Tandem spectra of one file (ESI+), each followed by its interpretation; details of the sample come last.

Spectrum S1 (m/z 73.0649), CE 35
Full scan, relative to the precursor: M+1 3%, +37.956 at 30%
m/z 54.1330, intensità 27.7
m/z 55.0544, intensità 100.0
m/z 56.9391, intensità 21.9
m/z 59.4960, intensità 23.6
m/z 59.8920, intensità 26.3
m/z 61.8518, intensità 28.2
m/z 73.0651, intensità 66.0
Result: Composition C4H9O+; not identified further. Retention time: 1.5 min.

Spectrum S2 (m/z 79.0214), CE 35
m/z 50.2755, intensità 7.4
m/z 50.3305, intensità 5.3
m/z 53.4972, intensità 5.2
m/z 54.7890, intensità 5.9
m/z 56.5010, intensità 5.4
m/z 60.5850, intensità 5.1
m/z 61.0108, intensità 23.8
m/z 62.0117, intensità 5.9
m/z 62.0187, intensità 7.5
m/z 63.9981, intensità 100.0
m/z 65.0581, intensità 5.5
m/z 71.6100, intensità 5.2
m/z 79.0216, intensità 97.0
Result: Best structure, with high confidence: Dimethyl sulfoxide, C[S+](C)[O-] (C2H6OS, [M+H]+). Retention time: 1.5 min.
Assigned peaks: 79.0216 = precursor; 61.0108 = C2H5S+ (loss of H2O)
Chance of each structure for C2H6OS [M+H]+: Dimethyl sulfoxide, C[S+](C)[O-] (90%); other (10%)

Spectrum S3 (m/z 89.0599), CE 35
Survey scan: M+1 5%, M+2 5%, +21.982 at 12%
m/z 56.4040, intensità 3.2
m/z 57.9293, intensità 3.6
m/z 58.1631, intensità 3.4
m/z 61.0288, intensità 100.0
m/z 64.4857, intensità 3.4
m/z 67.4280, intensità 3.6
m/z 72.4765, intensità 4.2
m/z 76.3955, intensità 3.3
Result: C4H9O2+; most likely C4H8O2 as [M+H]+. No structure assigned. A better scan would help confirm this. Retention time: 1.5 min.
Assigned peaks: 61.0288 = C2H5O2+ (loss of C2H4)
Chance of each structure for C4H8O2 [M+H]+: Ethyl acetate, CCOC(C)=O (45%); Isopropyl formate, CC(C)OC=O (10%); 1,3-Dioxane, C1COCOC1 (4%); other (41%)

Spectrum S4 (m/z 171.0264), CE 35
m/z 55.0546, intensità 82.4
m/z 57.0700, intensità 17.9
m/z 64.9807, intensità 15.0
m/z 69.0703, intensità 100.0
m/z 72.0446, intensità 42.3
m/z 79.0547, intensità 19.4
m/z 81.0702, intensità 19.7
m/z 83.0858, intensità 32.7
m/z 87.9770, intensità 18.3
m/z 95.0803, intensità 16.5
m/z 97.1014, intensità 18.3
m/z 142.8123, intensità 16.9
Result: No confident formula. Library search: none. The spectrum may be mixed. Retention time: 1.5 min.

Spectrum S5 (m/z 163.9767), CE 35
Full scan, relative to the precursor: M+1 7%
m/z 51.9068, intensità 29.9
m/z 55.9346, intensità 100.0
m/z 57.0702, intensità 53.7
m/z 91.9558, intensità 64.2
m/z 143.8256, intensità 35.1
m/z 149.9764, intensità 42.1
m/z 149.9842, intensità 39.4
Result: Reads as inorganic or metal-containing ion. Retention time: 1.5 min.

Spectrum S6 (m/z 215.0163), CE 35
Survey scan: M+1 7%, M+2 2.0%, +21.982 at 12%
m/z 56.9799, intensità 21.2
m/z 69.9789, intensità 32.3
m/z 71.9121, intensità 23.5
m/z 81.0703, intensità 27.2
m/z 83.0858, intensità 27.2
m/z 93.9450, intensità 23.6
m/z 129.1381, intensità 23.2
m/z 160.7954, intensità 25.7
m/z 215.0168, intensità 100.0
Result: Reads as inorganic or metal-containing ion. Retention time: 1.5 min.

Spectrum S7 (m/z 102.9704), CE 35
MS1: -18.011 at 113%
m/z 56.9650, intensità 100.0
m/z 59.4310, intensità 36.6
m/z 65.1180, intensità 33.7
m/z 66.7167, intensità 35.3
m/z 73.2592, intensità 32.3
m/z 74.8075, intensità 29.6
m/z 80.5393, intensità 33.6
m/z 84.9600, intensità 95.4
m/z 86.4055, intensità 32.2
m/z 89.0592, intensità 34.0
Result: Reads as inorganic or metal-containing ion. A better scan would help confirm this. Retention time: 1.5 min.

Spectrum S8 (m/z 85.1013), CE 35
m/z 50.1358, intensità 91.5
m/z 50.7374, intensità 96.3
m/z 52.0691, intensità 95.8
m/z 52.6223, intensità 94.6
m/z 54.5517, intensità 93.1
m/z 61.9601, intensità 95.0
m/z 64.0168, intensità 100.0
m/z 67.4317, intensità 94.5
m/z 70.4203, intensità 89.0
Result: Tentative composition C6H13+. Much of the strong signal is not assigned to this ion. The spectrum may be mixed. Retention time: 1.5 min.

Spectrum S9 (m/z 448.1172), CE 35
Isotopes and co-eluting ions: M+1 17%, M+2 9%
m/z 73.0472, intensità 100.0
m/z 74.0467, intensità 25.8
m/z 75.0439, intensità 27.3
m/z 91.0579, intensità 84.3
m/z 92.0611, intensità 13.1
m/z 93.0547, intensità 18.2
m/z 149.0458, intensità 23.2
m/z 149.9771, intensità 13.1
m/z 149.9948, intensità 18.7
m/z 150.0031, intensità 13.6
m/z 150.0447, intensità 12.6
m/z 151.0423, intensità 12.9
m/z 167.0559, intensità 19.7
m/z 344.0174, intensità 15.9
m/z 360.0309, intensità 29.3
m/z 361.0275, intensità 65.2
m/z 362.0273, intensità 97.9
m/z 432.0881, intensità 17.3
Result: Reads as metal adduct ion. Retention time: 1.5 min.

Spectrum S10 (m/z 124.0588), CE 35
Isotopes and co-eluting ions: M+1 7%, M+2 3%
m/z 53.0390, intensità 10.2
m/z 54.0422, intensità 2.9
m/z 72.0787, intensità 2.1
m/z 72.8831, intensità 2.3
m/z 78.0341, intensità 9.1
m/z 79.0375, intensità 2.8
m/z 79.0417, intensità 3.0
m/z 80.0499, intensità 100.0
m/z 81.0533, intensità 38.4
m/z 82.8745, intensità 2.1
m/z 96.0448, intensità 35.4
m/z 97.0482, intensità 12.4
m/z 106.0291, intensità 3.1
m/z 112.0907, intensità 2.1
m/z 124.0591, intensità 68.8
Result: [M+H]+ of C6H6N2O, probably Nicotinamide, NC(=O)c1cccnc1. Class: Pyridines and derivatives. What was isolated is the M+1 isotope of that ion. Retention time: 1.6 min.

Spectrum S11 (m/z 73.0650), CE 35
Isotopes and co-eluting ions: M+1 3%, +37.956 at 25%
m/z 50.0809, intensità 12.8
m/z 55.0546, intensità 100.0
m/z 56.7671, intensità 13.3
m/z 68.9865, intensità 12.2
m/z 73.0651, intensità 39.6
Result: Composition C4H9O+; not identified further. Retention time: 1.6 min.
Assigned peaks: 73.0651 = precursor; 55.0546 = C4H7+ (loss of H2O)
Chance of each structure for C4H8O [M+H]+: 2-methylpropanal, CC(C)C=O (37%); Butanone, CCC(C)=O (11%); Butanal, CCCC=O (8%); other (44%)

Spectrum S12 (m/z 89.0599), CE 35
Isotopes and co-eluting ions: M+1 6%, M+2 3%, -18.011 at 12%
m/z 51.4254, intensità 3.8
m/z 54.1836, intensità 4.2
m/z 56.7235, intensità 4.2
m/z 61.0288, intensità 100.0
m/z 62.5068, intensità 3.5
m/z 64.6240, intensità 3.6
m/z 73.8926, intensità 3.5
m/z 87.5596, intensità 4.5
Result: C4H9O2+; most likely C4H8O2 as [M+H]+. No structure assigned. A better scan would help confirm this. Retention time: 1.6 min.
Assigned peaks: 61.0288 = C2H5O2+ (loss of C2H4)
Chance of each structure for C4H8O2 [M+H]+: Ethyl acetate, CCOC(C)=O (49%); Isopropyl formate, CC(C)OC=O (10%); 1,3-Dioxane, C1COCOC1 (3%); other (38%)

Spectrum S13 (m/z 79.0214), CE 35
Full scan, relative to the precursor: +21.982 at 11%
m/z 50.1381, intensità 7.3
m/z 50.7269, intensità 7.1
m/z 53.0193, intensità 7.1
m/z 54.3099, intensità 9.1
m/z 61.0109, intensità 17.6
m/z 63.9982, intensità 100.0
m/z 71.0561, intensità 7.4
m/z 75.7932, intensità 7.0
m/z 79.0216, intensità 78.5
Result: [M+H]+ of C2H6OS; best candidate, uncertain: Dimethyl sulfoxide, C[S+](C)[O-]. Retention time: 1.6 min.
Assigned peaks: 79.0216 = precursor; 61.0109 = C2H5S+ (loss of H2O)
Chance of each structure for C2H6OS [M+H]+: Dimethyl sulfoxide, C[S+](C)[O-] (62%); 2-Mercaptoethanol, OCCS (14%); other (24%)

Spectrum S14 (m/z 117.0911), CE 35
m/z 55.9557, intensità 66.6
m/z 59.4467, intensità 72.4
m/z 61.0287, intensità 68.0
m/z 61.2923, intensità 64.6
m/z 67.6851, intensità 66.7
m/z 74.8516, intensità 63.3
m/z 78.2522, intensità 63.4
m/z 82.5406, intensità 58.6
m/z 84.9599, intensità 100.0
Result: C6H13O2+; most likely C6H12O2 as [M+H]+. No structure assigned. Much of the strong signal is not assigned to this ion. The spectrum may be mixed. Retention time: 1.6 min.

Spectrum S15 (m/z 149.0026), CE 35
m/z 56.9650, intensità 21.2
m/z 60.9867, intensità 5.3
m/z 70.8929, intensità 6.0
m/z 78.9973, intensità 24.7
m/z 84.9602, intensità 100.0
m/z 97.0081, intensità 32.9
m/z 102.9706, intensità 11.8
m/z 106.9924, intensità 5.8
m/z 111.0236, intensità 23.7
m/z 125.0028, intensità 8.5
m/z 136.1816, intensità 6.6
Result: Likely calcium adduct ion: CaC5H5N2O+. The spectrum may be mixed. Retention time: 1.6 min.

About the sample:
Organism or sample type: Vibrio cholerae
Acquired on: Thermo Fusion Orbitrap
Method: rp pos
Material: bacterial cells
Strain: N16961 background
Sample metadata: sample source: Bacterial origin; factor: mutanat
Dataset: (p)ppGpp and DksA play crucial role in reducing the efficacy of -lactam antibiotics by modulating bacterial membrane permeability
